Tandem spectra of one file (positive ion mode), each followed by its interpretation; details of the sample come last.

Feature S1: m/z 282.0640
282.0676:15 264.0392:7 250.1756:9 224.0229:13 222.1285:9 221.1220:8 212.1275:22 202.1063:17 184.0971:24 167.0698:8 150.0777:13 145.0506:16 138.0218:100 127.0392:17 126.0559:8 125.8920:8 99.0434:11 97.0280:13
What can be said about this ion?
Small ions: 145.0506 C7H5N4+, 127.0392 C6H7O3+, 97.0280 C5H5O2+. Retention 175 s.

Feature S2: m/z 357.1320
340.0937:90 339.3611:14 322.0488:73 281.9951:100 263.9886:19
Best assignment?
Composition C12H25N2O8S+; not identified further. A better scan would help confirm this. Some main peaks are unassigned, so the spectrum may be mixed. Retention 191 s.

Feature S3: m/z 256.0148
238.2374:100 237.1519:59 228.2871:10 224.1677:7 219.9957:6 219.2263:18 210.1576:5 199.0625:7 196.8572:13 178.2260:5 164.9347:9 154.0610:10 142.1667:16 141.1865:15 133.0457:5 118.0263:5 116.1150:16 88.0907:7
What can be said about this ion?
Ion formula probably C9H8Cl2N5+. A better scan would help confirm this. Some main peaks are unassigned, so the spectrum may be mixed. Retention 198 s.

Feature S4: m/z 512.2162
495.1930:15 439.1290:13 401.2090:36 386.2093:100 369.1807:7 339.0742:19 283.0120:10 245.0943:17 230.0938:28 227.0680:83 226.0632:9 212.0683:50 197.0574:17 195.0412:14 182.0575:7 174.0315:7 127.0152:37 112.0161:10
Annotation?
Tentative formulas, best first: C21H40NO9P2+ 0.87. Assuming C21H40NO9P2+: main product ions: 439.1290 C17H29O9P2+, 401.2090 C20H34O6P+, 386.2093 C19H33NO5P+, 339.0742 C12H21O7P2+, 283.0120 C8H13O7P2+, 245.0943 C11H18O4P+, 230.0938 C10H17NO3P+, 227.0680 C7H16O6P+, 226.0632 C10H13NO3P+, 212.0683 C6H15NO5P+, 197.0574 C6H14O5P+, 195.0412 C6H12O5P+, 182.0575 C5H13NO4P+, 174.0315 C6H9NO3P+, 127.0152 C2H8O4P+, 112.0161 CH7NO3P+. Retention 223 s.

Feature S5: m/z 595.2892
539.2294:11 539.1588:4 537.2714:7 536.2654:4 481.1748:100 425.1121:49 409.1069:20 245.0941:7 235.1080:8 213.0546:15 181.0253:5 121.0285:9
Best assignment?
Tentative formulas, best first: C35H39N4O5+ 0.12. Retention 319 s.

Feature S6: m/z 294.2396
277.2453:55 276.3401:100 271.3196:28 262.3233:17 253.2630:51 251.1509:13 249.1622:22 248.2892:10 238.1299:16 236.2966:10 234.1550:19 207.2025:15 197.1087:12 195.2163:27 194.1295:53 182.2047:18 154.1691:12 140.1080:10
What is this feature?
Composition C16H33NNaO2+; not identified further. This ion alone may not settle the call. Some main peaks are unassigned, so the spectrum may be mixed. Retention 442 s.

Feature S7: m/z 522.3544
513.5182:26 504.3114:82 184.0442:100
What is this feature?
Ion formula probably C26H53NO7P+. Some main peaks are unassigned, so the spectrum may be mixed. Retention 450 s.

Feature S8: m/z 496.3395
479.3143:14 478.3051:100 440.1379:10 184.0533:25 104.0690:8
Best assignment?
Ion formula probably C24H51NO7P+. A better scan would help confirm this. (p = 0.80). Retention 454 s.
Fragment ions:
479.3143 C24H48O7P+ loss of NH3

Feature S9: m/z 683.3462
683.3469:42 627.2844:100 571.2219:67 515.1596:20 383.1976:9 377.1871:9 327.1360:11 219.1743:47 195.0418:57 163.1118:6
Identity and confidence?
Mass differences fit C4H8 to 627.2844. Small ions: 163.1118 C11H15O+. Retention 461 s.

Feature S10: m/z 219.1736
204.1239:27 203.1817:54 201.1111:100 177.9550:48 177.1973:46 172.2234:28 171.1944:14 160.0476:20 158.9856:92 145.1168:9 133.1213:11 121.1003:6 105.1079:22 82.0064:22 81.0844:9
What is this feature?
Ion formula probably C15H23O+. A better scan would help confirm this. Some main peaks are unassigned, so the spectrum may be mixed. Retention 500 s.

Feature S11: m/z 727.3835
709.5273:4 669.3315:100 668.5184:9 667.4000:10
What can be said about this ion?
Tentative formulas, best first: C32H59N2O16+ 0.08. Retention 544 s.

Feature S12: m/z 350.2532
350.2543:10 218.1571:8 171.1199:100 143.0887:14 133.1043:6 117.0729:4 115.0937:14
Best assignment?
Tentative formulas, best first: C18H40NOS2+ 0.10. Retention 595 s.

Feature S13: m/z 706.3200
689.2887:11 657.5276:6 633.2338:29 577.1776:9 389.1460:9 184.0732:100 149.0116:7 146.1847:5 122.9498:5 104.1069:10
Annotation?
Small ions: 104.1069 C5H14NO+. Tentative formulas, best first: C39H48NO11+ 0.39. Retention 603 s.

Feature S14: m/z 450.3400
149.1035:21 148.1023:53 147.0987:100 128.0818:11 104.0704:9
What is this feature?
Small ions: 128.0818 C5H10N3O+, 104.0704 C4H10NO2+. Retention 709 s.

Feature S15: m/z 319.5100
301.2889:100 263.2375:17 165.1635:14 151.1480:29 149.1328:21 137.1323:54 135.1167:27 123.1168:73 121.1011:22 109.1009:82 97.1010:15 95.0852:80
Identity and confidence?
Small ions: 109.1009 C8H13+, 97.1010 C7H13+, 95.0852 C7H11+. Retention 723 s.

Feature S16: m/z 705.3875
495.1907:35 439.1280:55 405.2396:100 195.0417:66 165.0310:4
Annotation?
Tentative formulas, best first: C35H63O10P2+ 0.29; C40H59NaO7P+ 0.11. Retention 735 s.

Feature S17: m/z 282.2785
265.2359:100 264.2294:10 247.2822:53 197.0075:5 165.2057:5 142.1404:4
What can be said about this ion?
Ion formula probably C18H36NO+. Some main peaks are unassigned, so the spectrum may be mixed. Retention 782 s.

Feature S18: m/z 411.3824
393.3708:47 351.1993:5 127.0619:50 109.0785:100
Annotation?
Ion formula probably C26H51O3+. A better scan would help confirm this. Some main peaks are unassigned, so the spectrum may be mixed. Retention 818 s.

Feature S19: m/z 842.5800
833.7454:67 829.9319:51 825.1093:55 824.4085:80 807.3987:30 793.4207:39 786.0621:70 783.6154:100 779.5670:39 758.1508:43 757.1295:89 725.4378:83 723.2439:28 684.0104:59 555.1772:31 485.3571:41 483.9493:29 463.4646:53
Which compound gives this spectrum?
Ion formula probably C50H76N5O6+. This ion alone may not settle the call. Retention 861 s.

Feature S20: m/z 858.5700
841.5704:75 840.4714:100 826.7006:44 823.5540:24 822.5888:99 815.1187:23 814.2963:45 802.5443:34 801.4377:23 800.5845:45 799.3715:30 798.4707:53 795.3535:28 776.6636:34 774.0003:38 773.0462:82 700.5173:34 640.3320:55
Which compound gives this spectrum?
Ion formula probably C49H80NO11+. Retention 885 s.

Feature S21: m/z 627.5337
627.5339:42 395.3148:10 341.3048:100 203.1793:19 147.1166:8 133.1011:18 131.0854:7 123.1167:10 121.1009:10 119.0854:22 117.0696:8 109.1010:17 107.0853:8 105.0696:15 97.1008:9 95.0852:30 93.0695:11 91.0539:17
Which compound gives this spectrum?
Ion formula probably C41H71O4+. Retention 1036 s.
Fragment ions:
91.0539 C7H7+
93.0695 C7H9+
95.0852 C7H11+
97.1008 C7H13+
105.0696 C8H9+
107.0853 C8H11+
109.1010 C8H13+
117.0696 C9H9+
119.0854 C9H11+
121.1009 C9H13+
123.1167 C9H15+
131.0854 C10H11+
133.1011 C10H13+
147.1166 C11H15+
203.1793 C15H23+
341.3048 C21H41O3+
395.3148 C24H43O4+
627.5339 C41H71O4+ (precursor)

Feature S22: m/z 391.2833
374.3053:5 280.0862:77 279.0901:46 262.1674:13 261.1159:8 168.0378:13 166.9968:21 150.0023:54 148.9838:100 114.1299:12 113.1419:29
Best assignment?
Ion formula probably C24H39O4+. A better scan would help confirm this. Some main peaks are unassigned, so the spectrum may be mixed. Retention 1155 s.

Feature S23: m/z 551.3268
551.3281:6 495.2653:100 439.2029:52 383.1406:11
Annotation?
C34H48O4P+; most likely C34H47O4P as [M+H]+. No structure assigned. (p = 0.75). Retention 1269 s.
Candidates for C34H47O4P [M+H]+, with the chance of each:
bis(2,4-ditert-butylphenyl) phenyl phosphate, CC(C)(C)c1ccc(OP(=O)(Oc2ccccc2)Oc2ccc(C(C)(C)C)cc2C(C)(C)C)c(C(C)(C)C)c1 0.28
CC(C)(C)c1ccc(OP(=O)(Oc2ccc(C(C)(C)C)cc2)Oc2ccc(C(C)(C)C)cc2C(C)(C)C)cc1 (in silico) 0.03
none of these 0.69
Fragment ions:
383.1406 C22H24O4P+ loss of C12H24
439.2029 C26H32O4P+ loss of C8H16
495.2653 C30H40O4P+ loss of C4H8
551.3281 C34H48O4P+ (precursor)

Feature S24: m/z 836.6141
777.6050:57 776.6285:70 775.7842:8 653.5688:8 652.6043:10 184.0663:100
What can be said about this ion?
Ion formula probably C48H87NO8P+. A better scan would help confirm this. Retention 1277 s.

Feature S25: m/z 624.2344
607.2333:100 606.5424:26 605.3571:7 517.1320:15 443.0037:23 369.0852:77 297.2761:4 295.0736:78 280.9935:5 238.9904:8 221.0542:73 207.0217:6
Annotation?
Likely siloxane background ion. A better scan would help confirm this. (p = 0.93). Retention 1334 s.

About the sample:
Mass spectrometer: LTQ Velos ETD
This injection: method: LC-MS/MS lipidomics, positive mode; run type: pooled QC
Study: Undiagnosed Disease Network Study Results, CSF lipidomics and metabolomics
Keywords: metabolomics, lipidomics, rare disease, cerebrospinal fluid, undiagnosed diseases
